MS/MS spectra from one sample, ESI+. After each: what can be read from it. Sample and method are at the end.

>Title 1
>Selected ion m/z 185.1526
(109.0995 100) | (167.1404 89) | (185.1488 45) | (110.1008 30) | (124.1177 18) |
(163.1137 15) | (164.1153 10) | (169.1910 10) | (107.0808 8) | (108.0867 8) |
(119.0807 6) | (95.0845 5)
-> Best ion formula, uncertain: C11H21O2+. The call may need more than this one scan. It comes off at 232 s.

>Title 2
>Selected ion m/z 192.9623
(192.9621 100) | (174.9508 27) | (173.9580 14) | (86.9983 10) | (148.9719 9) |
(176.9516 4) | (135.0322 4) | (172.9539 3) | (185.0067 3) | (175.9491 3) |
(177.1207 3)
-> Reads as inorganic or metal-containing ion. Estimated probability 0.80. It comes off at 238 s.

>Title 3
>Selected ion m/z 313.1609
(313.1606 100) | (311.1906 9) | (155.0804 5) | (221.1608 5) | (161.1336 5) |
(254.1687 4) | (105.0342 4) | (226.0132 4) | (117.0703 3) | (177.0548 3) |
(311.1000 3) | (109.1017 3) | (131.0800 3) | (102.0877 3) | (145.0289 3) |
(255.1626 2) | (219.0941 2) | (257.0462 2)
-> Fragments with one fitting formula: 131.0800 C5H11N2O2+, 117.0703 C9H9+, 109.1017 C8H13+. No formula scored well. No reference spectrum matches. It comes off at 215 s.

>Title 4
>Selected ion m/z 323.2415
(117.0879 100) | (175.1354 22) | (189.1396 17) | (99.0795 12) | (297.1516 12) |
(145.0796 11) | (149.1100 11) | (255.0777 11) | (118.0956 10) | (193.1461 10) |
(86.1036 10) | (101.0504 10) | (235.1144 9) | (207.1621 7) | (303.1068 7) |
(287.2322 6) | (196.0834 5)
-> Best ion formula, uncertain: C16H35O6+. This ion alone may not settle the call. Some main peaks are unassigned, so the spectrum may be mixed. It comes off at 231 s.

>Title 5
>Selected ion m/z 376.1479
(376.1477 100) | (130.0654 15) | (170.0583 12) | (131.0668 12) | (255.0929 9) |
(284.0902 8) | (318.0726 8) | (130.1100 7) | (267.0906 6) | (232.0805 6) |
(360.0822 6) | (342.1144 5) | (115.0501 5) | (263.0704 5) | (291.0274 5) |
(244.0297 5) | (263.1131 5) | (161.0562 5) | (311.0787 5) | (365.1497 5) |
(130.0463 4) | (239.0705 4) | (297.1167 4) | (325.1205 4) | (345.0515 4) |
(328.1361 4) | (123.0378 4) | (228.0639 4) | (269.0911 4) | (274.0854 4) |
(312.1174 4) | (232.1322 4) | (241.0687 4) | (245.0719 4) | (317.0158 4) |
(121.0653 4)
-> Fragments with one fitting formula: 130.0654 C9H8N+, 121.0653 C8H9O+. Often a marker: 130.0654 (indole methylene); isomers are possible. No formula scored well. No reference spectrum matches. It comes off at 235 s.

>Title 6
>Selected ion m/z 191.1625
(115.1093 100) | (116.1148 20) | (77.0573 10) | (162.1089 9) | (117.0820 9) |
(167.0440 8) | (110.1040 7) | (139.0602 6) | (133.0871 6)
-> The ion is C10H23O3+. This scan alone may not settle the call. Some main peaks are unassigned, so the spectrum may be mixed. It comes off at 233 s.

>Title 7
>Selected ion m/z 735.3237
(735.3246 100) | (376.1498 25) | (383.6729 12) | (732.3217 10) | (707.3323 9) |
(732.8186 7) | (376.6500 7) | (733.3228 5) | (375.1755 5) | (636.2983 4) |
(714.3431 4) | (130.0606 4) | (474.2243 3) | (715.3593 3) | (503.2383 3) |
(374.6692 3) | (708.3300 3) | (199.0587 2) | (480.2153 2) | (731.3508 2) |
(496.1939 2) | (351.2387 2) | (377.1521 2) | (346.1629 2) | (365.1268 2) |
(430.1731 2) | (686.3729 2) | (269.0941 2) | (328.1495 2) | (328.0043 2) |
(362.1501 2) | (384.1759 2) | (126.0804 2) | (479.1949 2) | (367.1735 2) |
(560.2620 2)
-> The ion is C37H44N8NaO7+. This ion alone may not settle the call. It comes off at 235 s.

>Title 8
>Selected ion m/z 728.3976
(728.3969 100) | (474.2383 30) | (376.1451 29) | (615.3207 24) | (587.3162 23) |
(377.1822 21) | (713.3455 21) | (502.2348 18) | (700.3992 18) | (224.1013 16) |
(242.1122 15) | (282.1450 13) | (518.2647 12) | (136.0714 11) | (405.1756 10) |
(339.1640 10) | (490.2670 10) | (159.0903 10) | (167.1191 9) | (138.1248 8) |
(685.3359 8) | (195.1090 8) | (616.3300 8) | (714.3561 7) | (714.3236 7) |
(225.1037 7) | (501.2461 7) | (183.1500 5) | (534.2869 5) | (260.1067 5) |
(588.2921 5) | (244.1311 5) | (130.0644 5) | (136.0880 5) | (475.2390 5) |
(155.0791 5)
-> Best ion formula, uncertain: C36H54N7O9+. Estimated probability 0.59. It comes off at 236 s.
Chance of each structure for C36H53N7O9 [M+H]+: 0.20 CC(C)CC1NC(=O)C(Cc2ccc(O)cc2)NC(=O)CNC(=O)C(CO)NC(=O)C2CCCN2C(=O)C2CCCN2C(=O)C(CC(C)C)NC1=O; 0.06 Citrusin III, CC(C)CC1NC(=O)C2CCCN2C(=O)C(CO)NC(=O)CNC(=O)C(Cc2ccc(O)cc2)NC(=O)C2CCCN2C(=O)C(CC(C)C)NC1=O; 0.74 other
Peaks: m/z 130.0644 C9H8N+; m/z 136.0714 C3H10N3O3+; m/z 159.0903 C10H11N2+; m/z 183.1500 C10H19N2O+; m/z 195.1090 C5H15N4O4+; m/z 224.1013 C10H14N3O3+; m/z 405.1756 C19H25N4O6+; m/z 616.3300 C31H46N5O8+; m/z 700.3992 C35H54N7O8+; m/z 728.3969 C36H54N7O9+ (precursor)

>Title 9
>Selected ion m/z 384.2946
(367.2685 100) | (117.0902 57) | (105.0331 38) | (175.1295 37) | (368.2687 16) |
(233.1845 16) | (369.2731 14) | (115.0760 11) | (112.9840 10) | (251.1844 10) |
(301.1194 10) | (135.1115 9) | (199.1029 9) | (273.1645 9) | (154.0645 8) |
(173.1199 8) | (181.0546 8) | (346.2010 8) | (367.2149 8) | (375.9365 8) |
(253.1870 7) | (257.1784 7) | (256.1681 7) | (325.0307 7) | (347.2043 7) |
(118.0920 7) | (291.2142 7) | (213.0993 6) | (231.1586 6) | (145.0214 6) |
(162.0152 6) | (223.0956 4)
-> Best ion formula, uncertain: C18H42NO7+. Estimated probability 0.58. It comes off at 217 s.
Chance of each structure for C18H38O7 [M+NH4]+: 0.38 OCCCOCCCOCCCOCCCOCCCOCCCO; 0.62 other
Peaks: m/z 105.0331 C7H5O+; m/z 115.0760 C6H11O2+; m/z 117.0902 C6H13O2+; m/z 251.1844 C12H27O5+; m/z 291.2142 C15H31O5+; m/z 367.2685 C18H39O7+

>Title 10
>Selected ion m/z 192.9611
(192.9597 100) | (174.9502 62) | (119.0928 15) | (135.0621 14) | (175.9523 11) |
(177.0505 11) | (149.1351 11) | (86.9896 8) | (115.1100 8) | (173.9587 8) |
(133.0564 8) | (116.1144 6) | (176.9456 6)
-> Reads as inorganic or metal-containing ion. This scan alone may not settle the call. Estimated probability 0.78. It comes off at 239 s.

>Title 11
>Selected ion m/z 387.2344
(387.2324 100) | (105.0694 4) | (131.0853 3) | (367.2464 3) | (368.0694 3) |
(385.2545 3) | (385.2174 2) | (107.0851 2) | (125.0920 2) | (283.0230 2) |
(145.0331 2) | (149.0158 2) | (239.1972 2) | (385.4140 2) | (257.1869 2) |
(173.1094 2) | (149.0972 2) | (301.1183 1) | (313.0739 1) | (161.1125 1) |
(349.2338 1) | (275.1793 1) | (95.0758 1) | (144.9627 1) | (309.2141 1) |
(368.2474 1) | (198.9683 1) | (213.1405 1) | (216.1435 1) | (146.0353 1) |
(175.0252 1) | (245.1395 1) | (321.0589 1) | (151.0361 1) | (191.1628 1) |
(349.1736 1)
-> Fragments with one fitting formula: 131.0853 C10H11+, 107.0851 C8H11+, 105.0694 C8H9+. No formula scored well. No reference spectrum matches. It comes off at 227 s.

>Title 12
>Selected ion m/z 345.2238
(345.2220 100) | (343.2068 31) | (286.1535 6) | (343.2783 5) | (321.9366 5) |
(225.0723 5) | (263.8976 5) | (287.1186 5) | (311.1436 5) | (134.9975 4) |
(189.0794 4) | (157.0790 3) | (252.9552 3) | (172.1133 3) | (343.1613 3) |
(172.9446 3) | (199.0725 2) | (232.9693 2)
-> Best ion formula, uncertain: C16H34NaO6+. This ion alone may not settle the call. It comes off at 238 s.

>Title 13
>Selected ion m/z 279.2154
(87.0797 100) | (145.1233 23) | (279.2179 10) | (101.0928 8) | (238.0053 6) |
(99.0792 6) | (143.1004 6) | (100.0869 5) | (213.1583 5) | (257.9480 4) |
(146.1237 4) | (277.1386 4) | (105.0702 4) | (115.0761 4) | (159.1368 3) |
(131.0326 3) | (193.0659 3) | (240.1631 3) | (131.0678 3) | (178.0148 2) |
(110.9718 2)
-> Fragments with one fitting formula: 145.1233 C8H17O2+. Tentative formulas, best first: C14H31O5+ (score 0.37, explains 53%). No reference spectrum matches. It comes off at 230 s.

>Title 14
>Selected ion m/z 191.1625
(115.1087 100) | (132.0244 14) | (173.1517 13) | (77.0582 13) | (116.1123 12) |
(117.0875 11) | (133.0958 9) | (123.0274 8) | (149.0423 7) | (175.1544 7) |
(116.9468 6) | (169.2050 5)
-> The ion is C10H23O3+. This scan alone may not settle the call. Some main peaks are unassigned, so the spectrum may be mixed. It comes off at 230 s.

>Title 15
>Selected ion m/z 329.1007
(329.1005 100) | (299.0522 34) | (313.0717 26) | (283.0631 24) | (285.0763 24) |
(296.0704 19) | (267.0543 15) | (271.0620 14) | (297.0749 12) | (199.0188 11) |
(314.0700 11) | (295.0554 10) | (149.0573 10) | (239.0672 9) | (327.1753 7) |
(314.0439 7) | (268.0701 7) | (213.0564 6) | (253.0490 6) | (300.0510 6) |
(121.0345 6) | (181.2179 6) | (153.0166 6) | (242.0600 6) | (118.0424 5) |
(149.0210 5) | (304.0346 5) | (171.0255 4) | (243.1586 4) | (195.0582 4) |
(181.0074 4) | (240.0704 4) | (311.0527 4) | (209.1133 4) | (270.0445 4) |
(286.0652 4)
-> C18H17O6+; most likely C18H16O6 as [M+H]+. No structure assigned. It comes off at 244 s.

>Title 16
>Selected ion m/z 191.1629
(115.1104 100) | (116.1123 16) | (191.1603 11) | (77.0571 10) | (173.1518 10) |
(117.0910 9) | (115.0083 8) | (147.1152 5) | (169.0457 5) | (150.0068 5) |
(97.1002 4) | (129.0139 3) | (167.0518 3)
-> C10H23O3+; most likely C10H22O3 as [M+H]+. No structure assigned. Likely class: Organooxygen compounds. This scan alone may not settle the call. Estimated probability 0.86. It comes off at 232 s.
Chance of each structure for C10H22O3 [M+H]+: 0.12 1-(1-butoxypropan-2-yloxy)propan-2-ol, CCCCOCC(C)OCC(C)O; 0.88 other
Peaks: m/z 97.1002 C7H13+; m/z 115.1104 C7H15O+; m/z 117.0910 C6H13O2+; m/z 173.1518 C10H21O2+

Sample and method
Mass spectrometer: maXis 4G
Study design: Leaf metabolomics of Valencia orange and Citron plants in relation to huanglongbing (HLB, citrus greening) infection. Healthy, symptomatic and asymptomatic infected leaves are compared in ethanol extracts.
Run details: run type: blank
Study: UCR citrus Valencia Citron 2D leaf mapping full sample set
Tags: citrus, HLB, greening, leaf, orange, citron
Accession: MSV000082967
